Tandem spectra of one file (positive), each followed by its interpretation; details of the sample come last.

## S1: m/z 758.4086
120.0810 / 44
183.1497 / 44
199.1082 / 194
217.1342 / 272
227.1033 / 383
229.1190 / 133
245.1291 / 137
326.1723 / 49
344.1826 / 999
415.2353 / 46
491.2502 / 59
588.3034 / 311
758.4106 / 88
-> Ion C37H56N7O10+, likely [M+H]+ of C37H55N7O10; structure open. Confidence 0.84. RT 4.9 min.
Peak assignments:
- m/z 120.0810 C8H10N+
- m/z 183.1497 C10H19N2O+
- m/z 199.1082 C9H15N2O3+
- m/z 217.1342 C13H17N2O+
- m/z 245.1291 C14H17N2O2+
- m/z 491.2502 C24H35N4O7+
- m/z 588.3034 C29H42N5O8+
- m/z 758.4106 precursor
Ranked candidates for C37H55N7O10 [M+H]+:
- 22% CC(NC(=O)C(N)C(C)C)C(=O)N1CCCC1C(=O)NC(Cc1ccccc1)C(=O)N1CCCC1C(=O)NC(CCC(=O)O)C(=O)NC(C(=O)O)C(C)C (in silico)
- 78% not listed

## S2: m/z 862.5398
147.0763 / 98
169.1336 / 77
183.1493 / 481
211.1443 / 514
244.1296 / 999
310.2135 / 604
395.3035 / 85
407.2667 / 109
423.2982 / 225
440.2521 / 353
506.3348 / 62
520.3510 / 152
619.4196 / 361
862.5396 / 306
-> Low-mass fragments fit 169.1336 C9H17N2O+, 147.0763 C5H11N2O3+. RT 4.9 min.

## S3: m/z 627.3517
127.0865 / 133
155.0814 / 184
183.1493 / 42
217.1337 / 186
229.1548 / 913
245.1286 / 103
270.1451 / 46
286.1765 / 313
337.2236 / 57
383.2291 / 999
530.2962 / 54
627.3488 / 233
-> Likely Isoleucine, L-prolyl-phenylalanyl-prolylglycyl-prolyl-, CCC(C)C(NC(=O)C1CCCN1C(=O)CNC(=O)C1CCCN1C(=O)C(Cc1ccccc1)NC(=O)C1CCCN1)C(=O)O or a close isomer (C32H46N6O7, [M+H]+). Confidence 0.72. RT 4.9 min.
Peak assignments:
- m/z 127.0865 C6H11N2O+
- m/z 155.0814 C7H11N2O2+
- m/z 183.1493 C10H19N2O+
- m/z 217.1337 C13H17N2O+
- m/z 229.1548 C11H21N2O3+
- m/z 245.1286 C14H17N2O2+
- m/z 270.1451 C12H20N3O4+
- m/z 286.1765 C13H24N3O4+
- m/z 337.2236 C17H29N4O3+
- m/z 383.2291 C18H31N4O5+
- m/z 530.2962 C27H40N5O6+ (C5H7NO lost)
- m/z 627.3488 precursor
Ranked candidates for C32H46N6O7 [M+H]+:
- 72% Isoleucine, L-prolyl-phenylalanyl-prolylglycyl-prolyl-, CCC(C)C(NC(=O)C1CCCN1C(=O)CNC(=O)C1CCCN1C(=O)C(Cc1ccccc1)NC(=O)C1CCCN1)C(=O)O
- 3% CC(C)CC(NC(=O)C1CCCN1C(=O)CNC(=O)C1CCCN1C(=O)C(Cc1ccccc1)NC(=O)C1CCCN1)C(=O)O (in silico)
- 25% not listed

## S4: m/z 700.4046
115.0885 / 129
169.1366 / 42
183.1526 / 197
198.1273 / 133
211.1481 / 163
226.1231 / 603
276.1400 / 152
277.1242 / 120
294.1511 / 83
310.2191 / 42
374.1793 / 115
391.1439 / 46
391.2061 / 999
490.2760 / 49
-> Ion formula probably C35H54N7O8+. The call may need more than this one scan. Confidence 0.52. RT 4.9 min.
Peak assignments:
- m/z 198.1273 C14H16N+
- m/z 211.1481 C16H19+
- m/z 226.1231 C15H16NO+
- m/z 294.1511 C8H20N7O5+
- m/z 310.2191 C10H28N7O4+
- m/z 374.1793 C13H24N7O6+

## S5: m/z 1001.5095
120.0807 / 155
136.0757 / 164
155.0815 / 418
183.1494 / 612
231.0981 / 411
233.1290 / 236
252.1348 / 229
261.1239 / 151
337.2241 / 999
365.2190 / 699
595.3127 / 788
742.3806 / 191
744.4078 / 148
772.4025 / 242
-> [M+H]+ of C50H68N10O12; a weak lead is CCC(C)C(NC(=O)C1CCCN1C(=O)CNC(=O)C1CCCN1C(=O)C(Cc1ccccc1)NC(=O)C1CCCN1C(=O)C(N)Cc1ccc(O)cc1)C(=O)N1CCCC1C(=O)NC(CC(N)=O)C(=O)O or something close to it. Likely class: Carboxylic acids and derivatives. Confidence 0.51. RT 4.9 min.
Peak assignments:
- m/z 120.0807 C8H10N+
- m/z 136.0757 C8H10NO+
- m/z 155.0815 C7H11N2O2+
- m/z 183.1494 C10H19N2O+
- m/z 233.1290 C13H17N2O2+
- m/z 252.1348 C12H18N3O3+
- m/z 261.1239 C14H17N2O3+
- m/z 337.2241 C17H29N4O3+

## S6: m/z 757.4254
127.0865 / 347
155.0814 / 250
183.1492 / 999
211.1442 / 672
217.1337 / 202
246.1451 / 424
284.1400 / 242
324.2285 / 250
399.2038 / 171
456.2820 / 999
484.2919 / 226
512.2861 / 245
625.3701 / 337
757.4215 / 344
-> [M+H]+ of C37H56N8O9; a weak lead is CCC(C)C(NC(=O)C1CCCN1C(=O)C(Cc1ccccc1)NC(=O)C1CCCN1C(=O)CN)C(=O)NC(CC(C)C)C(=O)NC(CC(N)=O)C(=O)O or something close to it. Confidence 0.50. RT 5.0 min.
Peak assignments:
- m/z 127.0865 C6H11N2O+
- m/z 155.0814 C7H11N2O2+
- m/z 183.1492 C10H19N2O+
- m/z 211.1442 C11H19N2O2+
- m/z 217.1337 C13H17N2O+
- m/z 284.1400 C16H18N3O2+
- m/z 324.2285 C17H30N3O3+
- m/z 456.2820 C21H38N5O6+
- m/z 625.3701 C33H49N6O6+
- m/z 757.4215 precursor
Ranked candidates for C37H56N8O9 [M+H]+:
- 10% CCC(C)C(NC(=O)C1CCCN1C(=O)C(Cc1ccccc1)NC(=O)C1CCCN1C(=O)CN)C(=O)NC(CC(C)C)C(=O)NC(CC(N)=O)C(=O)O
- 90% not listed

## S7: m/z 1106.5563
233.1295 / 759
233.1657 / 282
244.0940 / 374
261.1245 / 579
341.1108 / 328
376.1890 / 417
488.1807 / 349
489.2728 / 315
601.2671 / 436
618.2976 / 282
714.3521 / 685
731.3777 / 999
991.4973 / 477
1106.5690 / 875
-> Ion C53H76N11O15+, likely [M+H]+ of C53H75N11O15; structure open. A better scan would help confirm this. Confidence 0.77. RT 5.0 min.
Peak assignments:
- m/z 233.1657 C14H21N2O+
- m/z 244.0940 C10H10N7O+
- m/z 341.1108 C14H13N8O3+

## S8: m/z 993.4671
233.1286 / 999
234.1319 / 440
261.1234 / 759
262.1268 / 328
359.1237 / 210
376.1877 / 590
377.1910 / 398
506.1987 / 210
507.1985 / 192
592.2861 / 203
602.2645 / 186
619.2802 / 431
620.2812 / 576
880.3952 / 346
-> Ion formula probably C47H65N10O14+. A better scan would help confirm this. Confidence 0.76. RT 5.0 min.
Peak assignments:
- m/z 233.1286 C13H17N2O2+
- m/z 261.1234 C14H17N2O3+

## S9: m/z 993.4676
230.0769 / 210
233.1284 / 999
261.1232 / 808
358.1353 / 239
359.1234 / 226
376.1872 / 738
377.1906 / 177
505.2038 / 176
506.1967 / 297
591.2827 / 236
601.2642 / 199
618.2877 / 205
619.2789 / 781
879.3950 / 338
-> Ion formula probably C47H65N10O14+. A better scan would help confirm this. Confidence 0.76. RT 5.0 min.
Peak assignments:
- m/z 230.0769 C8H12N3O5+
- m/z 233.1284 C13H17N2O2+
- m/z 261.1232 C14H17N2O3+
- m/z 359.1234 C18H19N2O6+

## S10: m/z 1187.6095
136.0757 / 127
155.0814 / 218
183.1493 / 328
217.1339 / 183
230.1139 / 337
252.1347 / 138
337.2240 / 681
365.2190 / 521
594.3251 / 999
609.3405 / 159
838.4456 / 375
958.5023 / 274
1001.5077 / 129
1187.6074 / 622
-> Ion C58H83N12O15+, likely [M+H]+ of C58H82N12O15; structure open. A better scan would help confirm this. Confidence 0.75. RT 5.0 min.
Peak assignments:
- m/z 136.0757 C8H10NO+
- m/z 155.0814 C7H11N2O2+
- m/z 183.1493 C10H19N2O+
- m/z 217.1339 C13H17N2O+
- m/z 252.1347 C12H18N3O3+
- m/z 337.2240 C17H29N4O3+
- m/z 1187.6074 precursor

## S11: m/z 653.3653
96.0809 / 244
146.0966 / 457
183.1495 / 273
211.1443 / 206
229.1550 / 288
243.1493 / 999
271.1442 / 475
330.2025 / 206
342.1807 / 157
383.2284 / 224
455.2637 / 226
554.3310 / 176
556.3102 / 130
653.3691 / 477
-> Candidate ion formulas, none certain: C33H53N2O11+ (93% of fragment height). Low-mass fragments fit 146.0966 C10H12N+, 96.0809 C6H10N+. RT 5.0 min.

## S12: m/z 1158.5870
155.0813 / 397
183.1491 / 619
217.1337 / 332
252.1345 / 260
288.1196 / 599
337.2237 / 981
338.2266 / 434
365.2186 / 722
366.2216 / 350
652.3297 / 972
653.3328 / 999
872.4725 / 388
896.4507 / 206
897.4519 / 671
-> Low-mass fragments fit 155.0813 C7H11N2O2+. RT 5.1 min.

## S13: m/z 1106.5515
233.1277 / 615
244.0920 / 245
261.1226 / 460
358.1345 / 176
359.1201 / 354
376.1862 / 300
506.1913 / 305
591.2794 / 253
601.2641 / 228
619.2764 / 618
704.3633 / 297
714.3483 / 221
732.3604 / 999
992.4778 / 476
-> Ion C53H76N11O15+, likely [M+H]+ of C53H75N11O15; structure open. A better scan would help confirm this. Confidence 0.78. RT 5.1 min.
Peak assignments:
- m/z 233.1277 C13H17N2O2+
- m/z 244.0920 C9H14N3O5+
- m/z 261.1226 C14H17N2O3+
- m/z 376.1862 C19H26N3O5+

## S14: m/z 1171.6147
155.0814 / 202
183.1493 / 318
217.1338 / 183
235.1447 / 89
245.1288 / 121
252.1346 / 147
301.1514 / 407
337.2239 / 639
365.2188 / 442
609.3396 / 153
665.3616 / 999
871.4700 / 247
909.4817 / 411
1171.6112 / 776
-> Low-mass fragments fit 155.0814 C7H11N2O2+. RT 5.1 min.

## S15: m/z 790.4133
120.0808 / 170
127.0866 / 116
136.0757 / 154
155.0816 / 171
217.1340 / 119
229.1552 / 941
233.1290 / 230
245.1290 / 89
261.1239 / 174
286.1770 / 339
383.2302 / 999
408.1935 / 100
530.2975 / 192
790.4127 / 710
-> Likely CCC(C)C(NC(=O)C1CCCN1C(=O)CNC(=O)C1CCCN1C(=O)C(Cc1ccccc1)NC(=O)C1CCCN1C(=O)C(N)Cc1ccc(O)cc1)C(=O)O or a close isomer (C41H55N7O9, [M+H]+). Confidence 0.72. RT 5.2 min.
Peak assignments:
- m/z 120.0808 C8H10N+
- m/z 127.0866 C6H11N2O+
- m/z 136.0757 C8H10NO+
- m/z 155.0816 C7H11N2O2+
- m/z 217.1340 C13H17N2O+
- m/z 229.1552 C11H21N2O3+
- m/z 233.1290 C13H17N2O2+
- m/z 245.1290 C14H17N2O2+
- m/z 261.1239 C14H17N2O3+
- m/z 530.2975 C27H40N5O6+
- m/z 790.4127 precursor
Ranked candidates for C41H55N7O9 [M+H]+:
- 72% CCC(C)C(NC(=O)C1CCCN1C(=O)CNC(=O)C1CCCN1C(=O)C(Cc1ccccc1)NC(=O)C1CCCN1C(=O)C(N)Cc1ccc(O)cc1)C(=O)O
- 28% not listed

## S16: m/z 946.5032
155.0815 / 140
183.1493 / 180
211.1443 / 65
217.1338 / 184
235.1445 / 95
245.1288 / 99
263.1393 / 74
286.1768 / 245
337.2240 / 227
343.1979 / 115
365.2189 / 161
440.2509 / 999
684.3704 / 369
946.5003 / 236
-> Ion C48H68N9O11+, likely [M+H]+ of C48H67N9O11; structure open. Confidence 0.82. RT 5.2 min.
Peak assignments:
- m/z 155.0815 C7H11N2O2+
- m/z 183.1493 C10H19N2O+
- m/z 211.1443 C11H19N2O2+
- m/z 217.1338 C13H17N2O+
- m/z 235.1445 C13H19N2O2+
- m/z 245.1288 C14H17N2O2+
- m/z 263.1393 C14H19N2O3+
- m/z 337.2240 C17H29N4O3+
- m/z 946.5003 precursor

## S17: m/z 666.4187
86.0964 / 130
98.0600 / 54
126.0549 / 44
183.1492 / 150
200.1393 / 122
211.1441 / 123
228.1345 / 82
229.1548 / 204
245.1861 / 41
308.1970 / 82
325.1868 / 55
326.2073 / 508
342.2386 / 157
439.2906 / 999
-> Ion formula probably C32H56N7O8+. Likely class: Polypeptides. Confidence 0.73. RT 5.2 min.
Peak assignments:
- m/z 86.0964 C5H12N+
- m/z 98.0600 C5H8NO+
- m/z 126.0549 C6H8NO2+
- m/z 183.1492 C10H19N2O+
- m/z 200.1393 C9H18N3O2+
- m/z 211.1441 C11H19N2O2+
- m/z 228.1345 C10H18N3O3+
- m/z 229.1548 C11H21N2O3+
- m/z 245.1861 C12H25N2O3+
- m/z 308.1970 C16H26N3O3+
- m/z 326.2073 C16H28N3O4+
- m/z 439.2906 C22H39N4O5+

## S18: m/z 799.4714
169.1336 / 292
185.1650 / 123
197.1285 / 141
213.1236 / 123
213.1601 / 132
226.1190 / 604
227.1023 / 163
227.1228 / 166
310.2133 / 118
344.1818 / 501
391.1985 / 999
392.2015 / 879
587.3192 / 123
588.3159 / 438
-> Ion C40H63N8O9+, likely [M+H]+ of C40H62N8O9; structure open. A better scan would help confirm this. Confidence 0.81. RT 5.2 min.
Peak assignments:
- m/z 169.1336 C9H17N2O+
- m/z 185.1650 C10H21N2O+
- m/z 197.1285 C10H17N2O2+
- m/z 213.1236 C10H17N2O3+
- m/z 213.1601 C11H21N2O2+
- m/z 226.1190 C10H16N3O3+
- m/z 227.1023 C10H15N2O4+
- m/z 310.2133 C16H28N3O3+

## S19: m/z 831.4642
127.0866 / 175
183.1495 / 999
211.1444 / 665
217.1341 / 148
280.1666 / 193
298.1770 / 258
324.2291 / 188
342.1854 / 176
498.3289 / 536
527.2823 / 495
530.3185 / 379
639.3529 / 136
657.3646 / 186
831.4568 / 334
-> Ion C40H63N8O11+, likely [M+H]+ of C40H62N8O11; structure open. A better scan would help confirm this. Confidence 0.73. RT 5.2 min.
Peak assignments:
- m/z 127.0866 C6H11N2O+
- m/z 183.1495 C10H19N2O+
- m/z 211.1444 C11H19N2O2+
- m/z 217.1341 C13H17N2O+
- m/z 324.2291 C17H30N3O3+
- m/z 342.1854 C24H24NO+
- m/z 527.2823 C23H39N6O8+
- m/z 530.3185 C24H44N5O8+
- m/z 831.4568 precursor

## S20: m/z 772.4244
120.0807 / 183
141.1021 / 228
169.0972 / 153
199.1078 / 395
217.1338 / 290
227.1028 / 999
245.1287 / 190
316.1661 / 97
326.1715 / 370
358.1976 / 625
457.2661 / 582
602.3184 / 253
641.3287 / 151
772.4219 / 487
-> Ion formula probably C38H58N7O10+. Confidence 0.57. RT 5.3 min.
Peak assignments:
- m/z 120.0807 C8H10N+
- m/z 141.1021 C7H13N2O+
- m/z 169.0972 C8H13N2O2+
- m/z 199.1078 C9H15N2O3+
- m/z 217.1338 C13H17N2O+
- m/z 227.1028 C10H15N2O4+
- m/z 245.1287 C14H17N2O2+
- m/z 316.1661 C17H22N3O3+
- m/z 457.2661 C21H37N4O7+
- m/z 602.3184 C30H44N5O8+
- m/z 641.3287 C32H45N6O8+
- m/z 772.4219 precursor

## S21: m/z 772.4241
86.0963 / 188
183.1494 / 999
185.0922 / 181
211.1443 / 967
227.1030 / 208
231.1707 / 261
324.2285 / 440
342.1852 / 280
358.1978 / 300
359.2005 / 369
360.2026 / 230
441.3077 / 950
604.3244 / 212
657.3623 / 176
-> Ion C38H58N7O10+, likely [M+H]+ of C38H57N7O10; structure open. A better scan would help confirm this. Confidence 0.86. RT 5.3 min.
Peak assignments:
- m/z 86.0963 C5H12N+
- m/z 183.1494 C10H19N2O+
- m/z 185.0922 C8H13N2O3+
- m/z 211.1443 C11H19N2O2+
- m/z 231.1707 C11H23N2O3+
- m/z 324.2285 C17H30N3O3+
- m/z 342.1852 C24H24NO+
- m/z 359.2005 C25H27O2+
- m/z 441.3077 C22H41N4O5+

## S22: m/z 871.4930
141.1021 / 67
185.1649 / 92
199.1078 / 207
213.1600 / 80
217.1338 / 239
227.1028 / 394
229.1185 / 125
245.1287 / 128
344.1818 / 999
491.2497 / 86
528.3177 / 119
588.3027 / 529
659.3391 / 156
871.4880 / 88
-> Ion C43H67N8O11+, likely [M+H]+ of C43H66N8O11; structure open. Confidence 0.80. RT 5.3 min.
Peak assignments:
- m/z 141.1021 C7H13N2O+
- m/z 185.1649 C10H21N2O+
- m/z 199.1078 C9H15N2O3+
- m/z 213.1600 C11H21N2O2+
- m/z 217.1338 C13H17N2O+
- m/z 227.1028 C10H15N2O4+
- m/z 229.1185 C10H17N2O4+
- m/z 245.1287 C14H17N2O2+
- m/z 588.3027 C29H42N5O8+
- m/z 659.3391 C32H47N6O9+
- m/z 871.4880 precursor

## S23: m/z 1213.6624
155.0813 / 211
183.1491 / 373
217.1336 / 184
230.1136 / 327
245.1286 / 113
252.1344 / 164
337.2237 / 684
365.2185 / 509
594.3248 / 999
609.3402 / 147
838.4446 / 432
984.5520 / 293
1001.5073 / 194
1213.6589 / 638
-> Composition C61H89N12O14+; not identified further. Confidence 0.97. RT 5.3 min.
Peak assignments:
- m/z 155.0813 C7H11N2O2+
- m/z 183.1491 C10H19N2O+
- m/z 217.1336 C13H17N2O+
- m/z 230.1136 C9H16N3O4+
- m/z 245.1286 C14H17N2O2+
- m/z 252.1344 C12H18N3O3+
- m/z 337.2237 C17H29N4O3+
- m/z 1213.6589 precursor

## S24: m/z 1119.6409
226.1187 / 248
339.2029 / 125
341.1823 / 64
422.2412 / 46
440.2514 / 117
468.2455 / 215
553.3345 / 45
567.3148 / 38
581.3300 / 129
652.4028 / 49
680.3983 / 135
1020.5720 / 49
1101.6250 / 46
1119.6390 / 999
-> Unassigned. RT 5.4 min.

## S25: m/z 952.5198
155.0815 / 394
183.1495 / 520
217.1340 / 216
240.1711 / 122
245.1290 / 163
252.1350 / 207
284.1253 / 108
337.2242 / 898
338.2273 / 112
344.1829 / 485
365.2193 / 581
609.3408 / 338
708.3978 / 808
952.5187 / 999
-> Low-mass fragments fit 155.0815 C7H11N2O2+. RT 5.4 min.

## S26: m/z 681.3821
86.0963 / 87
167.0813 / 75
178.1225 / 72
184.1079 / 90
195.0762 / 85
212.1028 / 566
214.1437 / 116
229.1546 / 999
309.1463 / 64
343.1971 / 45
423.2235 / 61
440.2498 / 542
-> Ion C32H53N6O10+, likely [M+H]+ of C32H52N6O10; structure open. Confidence 0.90. RT 5.4 min.
Peak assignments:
- m/z 86.0963 C5H12N+
- m/z 167.0813 C8H11N2O2+
- m/z 178.1225 C11H16NO+
- m/z 184.1079 C8H14N3O2+
- m/z 195.0762 C9H11N2O3+
- m/z 212.1028 C9H14N3O3+
- m/z 214.1437 C11H20NO3+
- m/z 229.1546 C11H21N2O3+
- m/z 309.1463 C16H17N6O+

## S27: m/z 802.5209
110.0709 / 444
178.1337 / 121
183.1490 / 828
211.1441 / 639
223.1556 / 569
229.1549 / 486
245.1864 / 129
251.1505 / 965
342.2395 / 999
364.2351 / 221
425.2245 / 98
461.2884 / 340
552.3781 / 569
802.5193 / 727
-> [M+H]+ of C40H67N9O8; a weak lead is CC(C)CC(N)C(=O)NC(Cc1cnc[nH]1)C(=O)NC(CC(C)C)C(=O)N1CCCC1C(=O)NC(CC(C)C)C(=O)N1CCCC1C(=O)NC(CC(C)C)C(=O)O or something close to it. A better scan would help confirm this. Confidence 0.52. RT 5.4 min.
Peak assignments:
- m/z 110.0709 C5H8N3+
- m/z 178.1337 C10H16N3+
- m/z 183.1490 C10H19N2O+
- m/z 211.1441 C11H19N2O2+
- m/z 223.1556 C11H19N4O+
- m/z 229.1549 C11H21N2O3+
- m/z 245.1864 C12H25N2O3+
- m/z 251.1505 C12H19N4O2+
- m/z 364.2351 C18H30N5O3+
- m/z 425.2245 C17H29N8O5+
- m/z 802.5193 precursor
Ranked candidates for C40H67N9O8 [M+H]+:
- 52% CC(C)CC(N)C(=O)NC(Cc1cnc[nH]1)C(=O)NC(CC(C)C)C(=O)N1CCCC1C(=O)NC(CC(C)C)C(=O)N1CCCC1C(=O)NC(CC(C)C)C(=O)O
- 48% not listed

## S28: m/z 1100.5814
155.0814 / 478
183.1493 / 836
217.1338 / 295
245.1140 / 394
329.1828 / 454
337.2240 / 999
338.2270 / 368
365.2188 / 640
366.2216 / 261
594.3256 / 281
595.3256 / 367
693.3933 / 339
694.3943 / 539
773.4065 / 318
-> Ion C55H78N11O13+, likely [M+H]+ of C55H77N11O13; structure open. A better scan would help confirm this. Confidence 0.90. RT 5.4 min.
Peak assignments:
- m/z 155.0814 C7H11N2O2+
- m/z 183.1493 C10H19N2O+
- m/z 217.1338 C13H17N2O+
- m/z 337.2240 C17H29N4O3+

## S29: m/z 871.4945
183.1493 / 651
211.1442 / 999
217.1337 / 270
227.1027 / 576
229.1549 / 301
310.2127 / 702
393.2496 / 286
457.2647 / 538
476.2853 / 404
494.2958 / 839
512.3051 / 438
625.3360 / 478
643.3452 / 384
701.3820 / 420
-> Ion C43H67N8O11+, likely [M+H]+ of C43H66N8O11; structure open. A better scan would help confirm this. Confidence 0.89. RT 5.5 min.
Peak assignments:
- m/z 183.1493 C10H19N2O+
- m/z 211.1442 C11H19N2O2+
- m/z 217.1337 C13H17N2O+
- m/z 227.1027 C10H15N2O4+
- m/z 229.1549 C11H21N2O3+
- m/z 310.2127 C16H28N3O3+

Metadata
Organism: Escherichia coli
Instrument: Orbitrap ID-X
Preparation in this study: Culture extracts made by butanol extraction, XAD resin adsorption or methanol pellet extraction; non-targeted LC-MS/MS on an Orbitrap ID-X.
This injection: method: Orbitrap ID-X LC-MS/MS; extract: XAD resin; medium: LB
Dataset: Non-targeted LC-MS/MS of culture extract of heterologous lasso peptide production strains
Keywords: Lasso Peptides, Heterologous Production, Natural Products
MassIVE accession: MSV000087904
